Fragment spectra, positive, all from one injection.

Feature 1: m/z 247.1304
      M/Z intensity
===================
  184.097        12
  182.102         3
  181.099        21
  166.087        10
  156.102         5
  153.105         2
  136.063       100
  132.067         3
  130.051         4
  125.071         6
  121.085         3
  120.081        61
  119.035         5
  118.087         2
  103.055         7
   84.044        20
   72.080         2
C10H19N2O5+; most likely C10H18N2O5 as [M+H]+. No structure assigned. Class: Carboxylic acids and derivatives. Estimated probability 0.80. Retention time: 30 s.
Chance of each structure for C10H18N2O5 [M+H]+: 27% gamma-glutamylvaline, CC(C)C(NC(=O)CCC(N)C(=O)O)C(=O)O | 7% 2-amino-5-[[(1S)-1-carboxybutyl]amino]-5-oxopentanoic acid, CCCC(NC(=O)CCC(N)C(=O)O)C(=O)O | 66% not listed
Peak assignments: 184.097 C9H14NO3+ | 181.099 C9H13N2O2+ | 166.087 C9H12NO2+ | 156.102 C8H14NO2+ | 136.063 C4H10NO4+ | 125.071 C6H9N2O+ | 120.081 C8H10N+ | 119.035 C4H7O4+ | 103.055 C8H7+ | 84.044 C4H6NO+

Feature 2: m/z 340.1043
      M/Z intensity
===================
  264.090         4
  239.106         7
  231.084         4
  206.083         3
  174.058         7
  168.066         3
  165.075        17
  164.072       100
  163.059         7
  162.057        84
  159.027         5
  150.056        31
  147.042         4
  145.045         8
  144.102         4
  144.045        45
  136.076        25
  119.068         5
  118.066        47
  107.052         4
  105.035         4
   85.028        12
C15H18NO8+; most likely C15H17NO8 as [M+H]+. No structure assigned. Estimated probability 0.74. Retention time: 163 s.
Peak assignments: 264.090 C13H14NO5+ | 164.072 C9H10NO2+ | 162.057 C9H8NO2+ | 150.056 C8H8NO2+ | 144.102 C7H14NO2+ | 144.045 C9H6NO+ | 136.076 C8H10NO+ | 118.066 C8H8N+ | 85.028 C4H5O2+

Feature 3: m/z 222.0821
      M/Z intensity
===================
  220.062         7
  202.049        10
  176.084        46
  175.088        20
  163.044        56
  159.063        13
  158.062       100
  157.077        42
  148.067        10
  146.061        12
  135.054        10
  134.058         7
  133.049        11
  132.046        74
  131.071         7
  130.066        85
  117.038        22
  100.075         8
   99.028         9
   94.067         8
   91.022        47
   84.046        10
Low-mass fragments fit 130.066 C9H8N+, 94.067 C6H8N+, 84.046 C4H6NO+. Retention time: 34 s.

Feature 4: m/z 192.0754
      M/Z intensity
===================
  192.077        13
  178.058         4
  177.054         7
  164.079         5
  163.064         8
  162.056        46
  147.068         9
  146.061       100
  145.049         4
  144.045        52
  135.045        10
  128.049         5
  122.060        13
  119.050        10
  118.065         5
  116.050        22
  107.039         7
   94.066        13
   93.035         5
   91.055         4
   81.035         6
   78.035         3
C9H10N3O2+; most likely C9H9N3O2 as [M+H]+. No structure assigned. Retention time: 89 s.

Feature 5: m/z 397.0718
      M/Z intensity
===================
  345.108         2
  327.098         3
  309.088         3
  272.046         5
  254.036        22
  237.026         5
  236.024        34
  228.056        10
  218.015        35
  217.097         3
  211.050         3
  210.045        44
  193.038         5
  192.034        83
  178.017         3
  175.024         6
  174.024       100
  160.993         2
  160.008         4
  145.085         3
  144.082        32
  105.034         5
Candidate ion formulas, none certain: C16H17N2O8S+ (100% of fragment height). Low-mass fragments fit 144.082 C10H10N+. Retention time: 99 s.

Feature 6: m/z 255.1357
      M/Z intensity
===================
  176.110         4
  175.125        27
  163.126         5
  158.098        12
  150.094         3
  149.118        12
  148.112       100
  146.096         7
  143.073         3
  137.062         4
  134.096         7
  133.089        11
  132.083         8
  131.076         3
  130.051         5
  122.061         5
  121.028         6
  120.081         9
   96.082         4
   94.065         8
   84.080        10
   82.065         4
C12H19N2O4+; most likely C12H18N2O4 as [M+H]+. No structure assigned. Estimated probability 0.89. Retention time: 45 s.
Chance of each structure for C12H18N2O4 [M+H]+: 30% pyrraline, NC(CCCCn1c(C=O)ccc1CO)C(=O)O | 70% not listed
Peak assignments: 176.110 C11H14NO+ | 175.125 C11H15N2+ | 158.098 C11H12N+ | 148.112 C10H14N+ | 146.096 C10H12N+ | 137.062 C8H9O2+ | 134.096 C9H12N+ | 130.051 C5H8NO3+ | 122.061 C7H8NO+ | 121.028 C7H5O2+ | 120.081 C8H10N+ | 94.065 C6H8N+ | 84.080 C5H10N+

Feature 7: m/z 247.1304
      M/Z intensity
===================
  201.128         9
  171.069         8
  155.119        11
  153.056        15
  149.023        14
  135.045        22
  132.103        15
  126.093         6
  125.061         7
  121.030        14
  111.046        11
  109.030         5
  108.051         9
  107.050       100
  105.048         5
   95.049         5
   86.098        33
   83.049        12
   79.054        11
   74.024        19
C10H19N2O5+; most likely C10H18N2O5 as [M+H]+. No structure assigned. Estimated probability 0.82. Retention time: 47 s.
Peak assignments: 155.119 C8H15N2O+ | 153.056 C8H9O3+ | 135.045 C8H7O2+ | 132.103 C6H14NO2+ | 126.093 C7H12NO+ | 125.061 C7H9O2+ | 121.030 C7H5O2+ | 111.046 C6H7O2+ | 109.030 C6H5O2+ | 107.050 C7H7O+ | 95.049 C6H7O+ | 86.098 C5H12N+ | 83.049 C5H7O+ | 79.054 C6H7+ | 74.024 C2H4NO2+

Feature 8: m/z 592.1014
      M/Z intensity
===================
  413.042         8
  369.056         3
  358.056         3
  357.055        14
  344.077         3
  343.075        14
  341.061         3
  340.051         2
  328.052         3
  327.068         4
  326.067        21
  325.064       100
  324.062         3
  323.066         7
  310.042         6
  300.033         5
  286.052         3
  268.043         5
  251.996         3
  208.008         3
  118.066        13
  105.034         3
Candidate ion formulas, none certain: C22H26NO16S+ (100% of fragment height). Retention time: 101 s.

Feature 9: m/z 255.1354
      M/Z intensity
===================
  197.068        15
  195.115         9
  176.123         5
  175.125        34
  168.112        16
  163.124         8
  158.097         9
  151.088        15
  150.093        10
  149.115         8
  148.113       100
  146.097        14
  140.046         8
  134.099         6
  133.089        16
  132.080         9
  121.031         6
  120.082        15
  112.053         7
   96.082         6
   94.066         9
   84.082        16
Tentative composition C12H19N2O4+. Estimated probability 0.56. Retention time: 52 s.
Chance of each structure for C12H18N2O4 [M+H]+: 16% pyrraline, NC(CCCCn1c(C=O)ccc1CO)C(=O)O | 84% not listed
Peak assignments: 195.115 C10H15N2O2+ | 175.125 C11H15N2+ | 163.124 C10H15N2+ | 158.097 C11H12N+ | 151.088 C8H11N2O+ | 150.093 C9H12NO+ | 148.113 C10H14N+ | 146.097 C10H12N+ | 134.099 C9H12N+ | 132.080 C9H10N+ | 120.082 C8H10N+ | 96.082 C6H10N+ | 94.066 C6H8N+ | 84.082 C5H10N+

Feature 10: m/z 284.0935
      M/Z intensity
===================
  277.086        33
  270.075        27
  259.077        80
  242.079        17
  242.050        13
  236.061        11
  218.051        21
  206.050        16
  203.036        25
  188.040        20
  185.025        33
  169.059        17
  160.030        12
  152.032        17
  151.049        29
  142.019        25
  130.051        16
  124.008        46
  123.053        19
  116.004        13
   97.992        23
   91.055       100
Low-mass fragments fit 130.051 C5H8NO3+, 91.055 C7H7+. Retention time: 118 s.

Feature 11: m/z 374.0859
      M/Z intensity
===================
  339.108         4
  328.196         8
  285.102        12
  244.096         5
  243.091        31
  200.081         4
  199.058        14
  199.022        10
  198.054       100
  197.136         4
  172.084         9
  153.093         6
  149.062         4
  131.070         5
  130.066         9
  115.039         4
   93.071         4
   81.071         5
C16H17NNaO8+; most likely C16H17NO8 as [M+Na]+. No structure assigned. Estimated probability 0.83. Retention time: 175 s.
Peak assignments: 199.022 C6H8NaO6+ | 198.054 C10H9NNaO2+ | 153.093 C9H13O2+ | 149.062 C9H9O2+ | 131.070 C6H11O3+ | 130.066 C9H8N+ | 93.071 C7H9+ | 81.071 C6H9+

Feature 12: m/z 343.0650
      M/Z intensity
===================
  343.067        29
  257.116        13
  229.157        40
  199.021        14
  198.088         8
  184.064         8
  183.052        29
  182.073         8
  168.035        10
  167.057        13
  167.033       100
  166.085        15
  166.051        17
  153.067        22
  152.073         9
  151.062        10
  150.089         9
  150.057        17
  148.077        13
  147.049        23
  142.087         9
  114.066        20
Precursor loses C6H8O6 to 167.033. Retention time: 24 s.

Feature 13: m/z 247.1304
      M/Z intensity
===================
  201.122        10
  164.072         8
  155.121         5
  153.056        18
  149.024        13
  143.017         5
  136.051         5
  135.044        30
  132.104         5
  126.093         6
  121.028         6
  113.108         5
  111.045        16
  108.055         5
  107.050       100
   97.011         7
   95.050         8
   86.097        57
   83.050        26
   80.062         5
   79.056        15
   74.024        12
C10H19N2O5+; most likely C10H18N2O5 as [M+H]+. No structure assigned. Estimated probability 0.81. Retention time: 48 s.
Peak assignments: 164.072 C9H10NO2+ | 153.056 C8H9O3+ | 135.044 C8H7O2+ | 132.104 C6H14NO2+ | 126.093 C7H12NO+ | 113.108 C6H13N2+ | 111.045 C6H7O2+ | 107.050 C7H7O+ | 95.050 C6H7O+ | 86.097 C5H12N+ | 83.050 C5H7O+ | 79.056 C6H7+ | 74.024 C2H4NO2+

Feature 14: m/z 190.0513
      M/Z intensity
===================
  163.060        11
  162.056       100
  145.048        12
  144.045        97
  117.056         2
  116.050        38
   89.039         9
Likely Kynurenic acid, O=C(O)c1cc(=O)c2ccccc2[nH]1 (C10H7NO3, [M+H]+). Class: Quinolines and derivatives. Estimated probability 0.78. Retention time: 77 s.
Chance of each structure for C10H7NO3 [M+H]+: 78% Kynurenic acid, O=C(O)c1cc(=O)c2ccccc2[nH]1 | 5% 8-hydroxy-2-quinolinecarboxylic acid, O=C(O)c1ccc2cccc(O)c2n1 | 17% not listed
Peak assignments: 162.056 C9H8NO2+ | 144.045 C9H6NO+ | 116.050 C8H6N+ | 89.039 C7H5+

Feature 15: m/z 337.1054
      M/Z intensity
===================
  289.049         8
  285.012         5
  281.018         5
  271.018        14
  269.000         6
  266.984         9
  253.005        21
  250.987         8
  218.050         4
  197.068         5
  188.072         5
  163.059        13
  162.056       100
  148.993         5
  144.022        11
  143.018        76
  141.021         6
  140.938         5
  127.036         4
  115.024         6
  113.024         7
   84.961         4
Composition C18H18NaO5+; not identified further. This ion alone may not settle the call. Some main peaks are unassigned, so the spectrum may be mixed. Retention time: 52 s.

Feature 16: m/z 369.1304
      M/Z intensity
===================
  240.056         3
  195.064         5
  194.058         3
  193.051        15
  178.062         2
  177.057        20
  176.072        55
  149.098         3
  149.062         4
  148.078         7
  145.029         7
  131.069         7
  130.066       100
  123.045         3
C16H21N2O8+; most likely C16H17NO8 as [M+NH4]+. No structure assigned. Estimated probability 0.78. Retention time: 176 s.
Chance of each structure for C16H17NO8 [M+NH4]+: 13% Indolylacetylglucuronide, O=C(Cc1c[nH]c2ccccc12)OC1OC(C(=O)O)C(O)C(O)C1O | 4% O=C(O)Cc1cn(C2OC(C(=O)O)C(O)C(O)C2O)c2ccccc12 (in silico) | 83% not listed
Peak assignments: 195.064 C5H11N2O6+ | 193.051 C10H9O4+ | 177.057 C10H9O3+ | 176.072 C10H10NO2+ | 148.078 C9H10NO+ | 145.029 C9H5O2+ | 130.066 C9H8N+

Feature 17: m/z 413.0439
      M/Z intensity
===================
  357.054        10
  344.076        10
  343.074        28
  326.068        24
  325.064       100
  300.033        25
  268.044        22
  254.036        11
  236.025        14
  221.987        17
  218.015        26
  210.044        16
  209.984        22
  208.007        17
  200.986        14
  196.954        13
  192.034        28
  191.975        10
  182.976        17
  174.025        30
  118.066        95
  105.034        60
Low-mass fragments fit 118.066 C8H8N+. Retention time: 101 s.

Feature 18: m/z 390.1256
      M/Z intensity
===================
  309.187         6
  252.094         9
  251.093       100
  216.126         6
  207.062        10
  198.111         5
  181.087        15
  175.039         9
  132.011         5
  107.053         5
C16H24NO8S+; most likely C16H24NO8S as [M]+. No structure assigned. Class: Cinnamic acids and derivatives. Estimated probability 0.81. Retention time: 83 s.
Chance of each structure for C16H24NO8S [M]+: 15% COc1cc(C=CC(=O)OCC[N+](C)(C)C)cc(OC)c1OS(=O)(=O)O (in silico) | 85% not listed
Peak assignments: 251.093 C13H15O5+ | 216.126 C10H18NO4+ | 181.087 C10H13O3+ | 175.039 C10H7O3+ | 132.011 C4H6NO2S+ | 107.053 C4H11OS+

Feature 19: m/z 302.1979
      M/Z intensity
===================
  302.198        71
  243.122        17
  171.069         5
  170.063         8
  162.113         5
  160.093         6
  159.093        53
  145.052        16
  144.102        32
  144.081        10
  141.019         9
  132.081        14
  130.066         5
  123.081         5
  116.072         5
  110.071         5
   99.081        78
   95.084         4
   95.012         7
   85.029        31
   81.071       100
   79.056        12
C15H28NO5+; most likely C15H27NO5 as [M+H]+. No structure assigned. Estimated probability 0.87. Retention time: 169 s.
Chance of each structure for C15H27NO5 [M+H]+: 12% CC1CCCC(CC(=O)OC(CC(=O)[O-])C[N+](C)(C)C)O1 (in silico) | 3% CCC1CCC(CC(=O)OC(CC(=O)[O-])C[N+](C)(C)C)O1 (in silico) | 85% not listed
Peak assignments: 302.198 C15H28NO5+ precursor | 162.113 C7H16NO3+ | 145.052 C6H9O4+ | 144.102 C7H14NO2+ | 144.081 C10H10N+ | 141.019 C6H5O4+ | 132.081 C9H10N+ | 130.066 C9H8N+ | 123.081 C8H11O+ | 116.072 C5H10NO2+ | 99.081 C6H11O+ | 95.012 C5H3O2+ | 85.029 C4H5O2+ | 81.071 C6H9+ | 79.056 C6H7+

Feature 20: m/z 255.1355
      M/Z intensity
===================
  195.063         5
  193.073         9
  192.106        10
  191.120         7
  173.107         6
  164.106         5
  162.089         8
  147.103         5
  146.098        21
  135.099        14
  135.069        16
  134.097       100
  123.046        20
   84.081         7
Tentative composition C12H19N2O4+. This ion alone may not settle the call. Estimated probability 0.75. Retention time: 65 s.
Peak assignments: 191.120 C11H15N2O+ | 146.098 C10H12N+ | 134.097 C9H12N+ | 123.046 C7H7O2+ | 84.081 C5H10N+

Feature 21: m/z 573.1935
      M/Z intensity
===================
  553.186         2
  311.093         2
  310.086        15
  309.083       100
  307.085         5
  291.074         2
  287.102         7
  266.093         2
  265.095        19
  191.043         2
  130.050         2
Candidate ion formulas, none certain: C28H33N2O9S+ (94% of fragment height). Retention time: 123 s.

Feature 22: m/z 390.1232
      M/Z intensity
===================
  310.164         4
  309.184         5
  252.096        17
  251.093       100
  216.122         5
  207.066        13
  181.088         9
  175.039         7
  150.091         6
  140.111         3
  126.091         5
C16H24NO8S+; most likely C16H24NO8S as [M]+. No structure assigned. Class: Cinnamic acids and derivatives. Estimated probability 0.82. Retention time: 85 s.
Chance of each structure for C16H24NO8S [M]+: 15% COc1cc(C=CC(=O)OCC[N+](C)(C)C)cc(OC)c1OS(=O)(=O)O (in silico) | 85% not listed
Peak assignments: 310.164 C16H24NO5+ | 251.093 C13H15O5+ | 207.066 C11H11O4+ | 181.088 C10H13O3+ | 175.039 C10H7O3+ | 126.091 C7H12NO+

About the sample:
Source: Homo sapiens
Mass spectrometer: maXis
Study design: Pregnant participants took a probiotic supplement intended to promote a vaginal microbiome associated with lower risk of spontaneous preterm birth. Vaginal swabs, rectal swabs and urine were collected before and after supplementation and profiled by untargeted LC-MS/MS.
This injection: clinical group: pregnant; method: C18 RP-UHPLC, positive, Bruker maXis Impact; material: urine; treatment: after probiotic supplement
Data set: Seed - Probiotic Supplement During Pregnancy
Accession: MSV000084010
